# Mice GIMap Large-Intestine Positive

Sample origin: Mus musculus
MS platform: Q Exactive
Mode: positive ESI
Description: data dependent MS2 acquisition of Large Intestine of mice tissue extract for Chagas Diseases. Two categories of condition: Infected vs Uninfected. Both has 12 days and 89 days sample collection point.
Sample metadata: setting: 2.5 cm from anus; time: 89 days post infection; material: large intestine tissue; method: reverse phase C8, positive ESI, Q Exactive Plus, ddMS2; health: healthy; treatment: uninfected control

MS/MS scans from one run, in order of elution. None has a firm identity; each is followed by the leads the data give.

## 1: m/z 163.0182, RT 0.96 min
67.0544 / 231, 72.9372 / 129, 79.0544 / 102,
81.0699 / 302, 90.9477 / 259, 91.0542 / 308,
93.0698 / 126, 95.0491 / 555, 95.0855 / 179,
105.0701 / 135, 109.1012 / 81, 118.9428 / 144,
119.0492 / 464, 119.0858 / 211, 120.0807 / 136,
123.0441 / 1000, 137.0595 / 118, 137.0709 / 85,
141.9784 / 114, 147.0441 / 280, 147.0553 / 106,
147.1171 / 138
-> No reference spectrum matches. No formula scored well.

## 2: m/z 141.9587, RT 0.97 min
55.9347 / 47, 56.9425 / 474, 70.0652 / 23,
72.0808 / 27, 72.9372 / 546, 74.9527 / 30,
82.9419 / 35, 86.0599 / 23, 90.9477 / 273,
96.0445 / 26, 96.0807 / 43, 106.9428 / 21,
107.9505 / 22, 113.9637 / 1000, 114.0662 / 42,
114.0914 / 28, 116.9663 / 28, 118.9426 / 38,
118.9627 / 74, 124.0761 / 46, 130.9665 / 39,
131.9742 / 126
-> Reads as inorganic or metal-containing ion. Estimated probability 0.80.

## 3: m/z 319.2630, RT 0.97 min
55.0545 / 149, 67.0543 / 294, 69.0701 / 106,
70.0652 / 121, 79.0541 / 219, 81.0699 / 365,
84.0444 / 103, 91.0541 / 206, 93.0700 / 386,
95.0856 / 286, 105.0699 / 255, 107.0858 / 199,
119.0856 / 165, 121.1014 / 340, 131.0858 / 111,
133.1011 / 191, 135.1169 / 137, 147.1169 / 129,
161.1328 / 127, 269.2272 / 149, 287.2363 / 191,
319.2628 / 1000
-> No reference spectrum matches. No formula scored well. Mass differences fit CH4O to 287.2363. Small ions: 161.1328 C12H17+, 147.1169 C11H15+, 135.1169 C10H15+, 133.1011 C10H13+, 131.0858 C10H11+, 121.1014 C9H13+, 119.0856 C9H11+, 107.0858 C8H11+, 105.0699 C8H9+, 95.0856 C7H11+, 93.0700 C7H9+, 91.0541 C7H7+, 84.0444 C4H6NO+, 81.0699 C6H9+, 79.0541 C6H7+, 70.0652 C4H8N+, 69.0701 C5H9+, 67.0543 C5H7+, 55.0545 C4H7+. Commonly read as 91.0541 (benzyl or tropylium), 84.0444 (glutamate or glutamine fragment), 70.0652 (proline immonium), though other structures fit.
